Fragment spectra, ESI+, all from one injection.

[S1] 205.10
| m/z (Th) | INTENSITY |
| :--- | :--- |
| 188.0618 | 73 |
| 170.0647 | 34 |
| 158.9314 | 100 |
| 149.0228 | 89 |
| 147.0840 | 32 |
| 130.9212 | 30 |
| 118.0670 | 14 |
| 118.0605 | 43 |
Reads as inorganic or metal-containing ion. A better scan would help confirm this. Retention time: 7.7 min.

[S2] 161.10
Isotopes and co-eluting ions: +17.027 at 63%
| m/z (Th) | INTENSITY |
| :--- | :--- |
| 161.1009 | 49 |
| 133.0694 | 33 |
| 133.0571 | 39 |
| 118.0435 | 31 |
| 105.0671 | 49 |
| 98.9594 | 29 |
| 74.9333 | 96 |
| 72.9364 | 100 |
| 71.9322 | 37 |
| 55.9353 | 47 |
Reads as inorganic or metal-containing ion. A better scan would help confirm this. Retention time: 7.6 min.

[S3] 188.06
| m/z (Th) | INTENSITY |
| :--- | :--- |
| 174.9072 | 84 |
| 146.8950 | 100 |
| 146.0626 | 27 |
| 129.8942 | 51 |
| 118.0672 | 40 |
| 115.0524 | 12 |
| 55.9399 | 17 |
Reads as inorganic or metal-containing ion. A better scan would help confirm this. Retention time: 7.6 min.

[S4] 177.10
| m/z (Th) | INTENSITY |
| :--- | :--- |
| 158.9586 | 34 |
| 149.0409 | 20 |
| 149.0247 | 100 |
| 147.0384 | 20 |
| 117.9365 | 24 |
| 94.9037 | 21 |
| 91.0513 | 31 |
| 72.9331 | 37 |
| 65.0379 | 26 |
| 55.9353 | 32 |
Reads as inorganic or metal-containing ion. Retention time: 7.6 min.

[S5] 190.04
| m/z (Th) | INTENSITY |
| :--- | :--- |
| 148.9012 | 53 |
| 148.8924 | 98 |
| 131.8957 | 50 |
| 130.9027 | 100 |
Reads as inorganic or metal-containing ion. A better scan would help confirm this. Retention time: 7.6 min.

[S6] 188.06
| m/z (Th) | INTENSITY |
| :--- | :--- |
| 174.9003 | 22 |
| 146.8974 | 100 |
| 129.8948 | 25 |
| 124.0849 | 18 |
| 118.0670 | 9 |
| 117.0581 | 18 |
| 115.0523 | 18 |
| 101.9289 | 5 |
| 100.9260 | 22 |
Reads as inorganic or metal-containing ion. Retention time: 7.6 min.

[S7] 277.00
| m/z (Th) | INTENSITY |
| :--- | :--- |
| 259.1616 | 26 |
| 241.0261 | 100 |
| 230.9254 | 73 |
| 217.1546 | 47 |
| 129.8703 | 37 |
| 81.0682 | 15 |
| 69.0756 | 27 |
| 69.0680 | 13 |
Reads as inorganic or metal-containing ion. A better scan would help confirm this. Retention time: 7.7 min.

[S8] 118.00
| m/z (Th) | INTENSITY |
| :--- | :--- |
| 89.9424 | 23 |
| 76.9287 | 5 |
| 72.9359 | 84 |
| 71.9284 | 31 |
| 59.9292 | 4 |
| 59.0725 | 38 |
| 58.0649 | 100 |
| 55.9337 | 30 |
Reads as inorganic or metal-containing ion. Retention time: 7.7 min.

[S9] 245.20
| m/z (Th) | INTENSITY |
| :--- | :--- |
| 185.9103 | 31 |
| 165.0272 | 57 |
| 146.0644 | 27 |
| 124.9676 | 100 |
Reads as inorganic or metal-containing ion. A better scan would help confirm this. Retention time: 7.6 min.

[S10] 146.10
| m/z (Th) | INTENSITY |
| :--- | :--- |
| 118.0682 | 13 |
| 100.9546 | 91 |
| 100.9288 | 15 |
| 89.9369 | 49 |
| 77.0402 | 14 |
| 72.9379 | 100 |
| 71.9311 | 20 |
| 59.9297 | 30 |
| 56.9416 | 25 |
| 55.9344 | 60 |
Reads as inorganic or metal-containing ion. Retention time: 7.7 min.

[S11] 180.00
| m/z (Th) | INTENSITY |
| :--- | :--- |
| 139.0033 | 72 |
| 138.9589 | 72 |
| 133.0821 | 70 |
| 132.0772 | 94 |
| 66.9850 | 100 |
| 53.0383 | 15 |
Reads as inorganic or metal-containing ion. A better scan would help confirm this. Retention time: 7.6 min.

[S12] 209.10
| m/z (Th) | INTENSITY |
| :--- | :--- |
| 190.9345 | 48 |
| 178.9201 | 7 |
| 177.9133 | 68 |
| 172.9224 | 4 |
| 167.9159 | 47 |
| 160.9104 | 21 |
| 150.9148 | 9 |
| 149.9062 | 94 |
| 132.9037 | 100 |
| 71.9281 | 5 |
Reads as inorganic or metal-containing ion. Retention time: 7.7 min.

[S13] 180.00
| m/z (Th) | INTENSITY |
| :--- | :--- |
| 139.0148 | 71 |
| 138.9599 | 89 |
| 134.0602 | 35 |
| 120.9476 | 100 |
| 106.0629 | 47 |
Reads as inorganic or metal-containing ion. A better scan would help confirm this. Retention time: 7.7 min.

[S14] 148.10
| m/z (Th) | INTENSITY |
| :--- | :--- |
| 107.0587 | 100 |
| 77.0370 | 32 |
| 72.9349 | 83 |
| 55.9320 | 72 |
Reads as inorganic or metal-containing ion. A better scan would help confirm this. Retention time: 7.6 min.

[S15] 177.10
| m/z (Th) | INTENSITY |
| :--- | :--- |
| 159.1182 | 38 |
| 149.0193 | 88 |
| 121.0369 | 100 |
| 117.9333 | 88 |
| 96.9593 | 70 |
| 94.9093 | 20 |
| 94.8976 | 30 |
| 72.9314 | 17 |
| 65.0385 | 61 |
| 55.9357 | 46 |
Reads as inorganic or metal-containing ion. A better scan would help confirm this. Retention time: 7.7 min.

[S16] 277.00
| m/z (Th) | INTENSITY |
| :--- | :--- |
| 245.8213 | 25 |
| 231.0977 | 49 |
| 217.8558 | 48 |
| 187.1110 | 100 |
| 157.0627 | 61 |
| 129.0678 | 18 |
Reads as inorganic or metal-containing ion. A better scan would help confirm this. Retention time: 7.6 min.

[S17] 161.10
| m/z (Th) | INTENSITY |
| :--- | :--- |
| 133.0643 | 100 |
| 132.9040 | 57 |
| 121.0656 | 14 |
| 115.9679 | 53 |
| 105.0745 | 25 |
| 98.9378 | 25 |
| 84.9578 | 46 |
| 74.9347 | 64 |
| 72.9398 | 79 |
Reads as inorganic or metal-containing ion. A better scan would help confirm this. Retention time: 7.7 min.

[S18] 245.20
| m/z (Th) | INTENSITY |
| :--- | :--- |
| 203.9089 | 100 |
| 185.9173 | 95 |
Reads as inorganic or metal-containing ion. A better scan would help confirm this. Retention time: 7.7 min.

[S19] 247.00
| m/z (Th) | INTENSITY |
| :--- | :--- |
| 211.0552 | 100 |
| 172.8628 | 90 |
Reads as inorganic or metal-containing ion. A better scan would help confirm this. Retention time: 7.6 min.

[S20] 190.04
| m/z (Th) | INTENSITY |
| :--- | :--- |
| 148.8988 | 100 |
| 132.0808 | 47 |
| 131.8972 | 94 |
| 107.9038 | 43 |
Reads as inorganic or metal-containing ion. A better scan would help confirm this. Retention time: 7.6 min.

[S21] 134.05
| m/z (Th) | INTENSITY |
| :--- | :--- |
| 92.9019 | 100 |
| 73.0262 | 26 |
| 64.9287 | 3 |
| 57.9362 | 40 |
Reads as inorganic or metal-containing ion. A better scan would help confirm this. Retention time: 7.7 min.

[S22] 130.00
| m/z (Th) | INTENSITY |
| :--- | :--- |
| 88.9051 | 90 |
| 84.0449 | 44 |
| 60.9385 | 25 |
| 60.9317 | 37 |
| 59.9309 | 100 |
Reads as inorganic or metal-containing ion. A better scan would help confirm this. Retention time: 7.7 min.

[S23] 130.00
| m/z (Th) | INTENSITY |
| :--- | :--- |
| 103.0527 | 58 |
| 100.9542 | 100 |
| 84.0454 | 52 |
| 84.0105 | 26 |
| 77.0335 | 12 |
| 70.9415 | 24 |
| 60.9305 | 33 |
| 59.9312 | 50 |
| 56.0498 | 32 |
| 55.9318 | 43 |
Reads as inorganic or metal-containing ion. A better scan would help confirm this. Retention time: 7.6 min.

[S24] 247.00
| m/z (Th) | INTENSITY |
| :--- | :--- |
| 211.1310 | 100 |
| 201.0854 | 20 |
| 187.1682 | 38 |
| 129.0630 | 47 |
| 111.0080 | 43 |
Reads as inorganic or metal-containing ion. A better scan would help confirm this. Retention time: 7.6 min.

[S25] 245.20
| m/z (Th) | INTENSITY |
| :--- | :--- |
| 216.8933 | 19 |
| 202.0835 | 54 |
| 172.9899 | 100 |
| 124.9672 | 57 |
Reads as inorganic or metal-containing ion. A better scan would help confirm this. Retention time: 7.6 min.

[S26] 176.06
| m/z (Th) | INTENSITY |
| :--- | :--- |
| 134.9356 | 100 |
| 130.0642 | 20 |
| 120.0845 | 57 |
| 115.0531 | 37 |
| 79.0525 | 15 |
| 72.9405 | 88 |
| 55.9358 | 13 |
Reads as inorganic or metal-containing ion. A better scan would help confirm this. Retention time: 7.6 min.

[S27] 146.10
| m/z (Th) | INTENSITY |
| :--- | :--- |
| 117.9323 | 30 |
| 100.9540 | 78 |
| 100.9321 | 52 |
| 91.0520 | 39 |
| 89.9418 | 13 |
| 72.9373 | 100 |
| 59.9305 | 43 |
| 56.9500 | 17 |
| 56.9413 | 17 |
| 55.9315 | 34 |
Reads as inorganic or metal-containing ion. Retention time: 7.6 min.

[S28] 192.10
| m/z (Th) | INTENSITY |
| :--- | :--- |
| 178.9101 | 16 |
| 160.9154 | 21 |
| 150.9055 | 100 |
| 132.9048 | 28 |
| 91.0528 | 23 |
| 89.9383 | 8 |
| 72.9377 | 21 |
Reads as inorganic or metal-containing ion. A better scan would help confirm this. Retention time: 7.7 min.

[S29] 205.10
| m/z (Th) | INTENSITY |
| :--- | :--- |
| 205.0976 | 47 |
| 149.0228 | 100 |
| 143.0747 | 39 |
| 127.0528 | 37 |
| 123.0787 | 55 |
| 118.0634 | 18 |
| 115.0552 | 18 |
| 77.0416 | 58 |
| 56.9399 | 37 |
Reads as inorganic or metal-containing ion. A better scan would help confirm this. Retention time: 7.6 min.

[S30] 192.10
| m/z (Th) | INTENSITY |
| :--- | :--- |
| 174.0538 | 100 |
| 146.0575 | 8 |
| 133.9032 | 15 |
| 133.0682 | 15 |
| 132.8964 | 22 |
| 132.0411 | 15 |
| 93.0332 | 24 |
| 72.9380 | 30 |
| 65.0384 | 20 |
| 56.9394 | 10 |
Reads as inorganic or metal-containing ion. A better scan would help confirm this. Retention time: 7.6 min.

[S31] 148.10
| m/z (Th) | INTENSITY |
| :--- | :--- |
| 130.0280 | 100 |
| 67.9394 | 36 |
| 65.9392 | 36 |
Reads as inorganic or metal-containing ion. A better scan would help confirm this. Retention time: 7.7 min.

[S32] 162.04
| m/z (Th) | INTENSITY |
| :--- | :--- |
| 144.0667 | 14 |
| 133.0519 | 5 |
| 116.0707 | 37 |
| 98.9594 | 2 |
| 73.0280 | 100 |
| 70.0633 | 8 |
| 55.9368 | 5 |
Fragments with one fitting formula: 73.0280 C3H5O2+. Retention time: 7.6 min.

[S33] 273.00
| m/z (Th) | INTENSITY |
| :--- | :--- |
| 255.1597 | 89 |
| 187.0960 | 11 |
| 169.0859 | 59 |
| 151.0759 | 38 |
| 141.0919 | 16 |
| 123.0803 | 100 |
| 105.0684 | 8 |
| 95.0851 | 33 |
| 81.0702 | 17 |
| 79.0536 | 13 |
No annotation. Retention time: 7.6 min.

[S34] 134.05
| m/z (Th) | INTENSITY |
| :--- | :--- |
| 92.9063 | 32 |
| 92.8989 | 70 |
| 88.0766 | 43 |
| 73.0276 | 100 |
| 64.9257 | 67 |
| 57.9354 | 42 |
Reads as inorganic or metal-containing ion. A better scan would help confirm this. Retention time: 7.6 min.

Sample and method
Sample origin: Mus musculus
Mass spectrometer: ABI Sciex 5600 TripleTOF
Genotype: Ahr heterozygous (Ahr+/-)
Material: serum
Treatment: none (chow diet)
This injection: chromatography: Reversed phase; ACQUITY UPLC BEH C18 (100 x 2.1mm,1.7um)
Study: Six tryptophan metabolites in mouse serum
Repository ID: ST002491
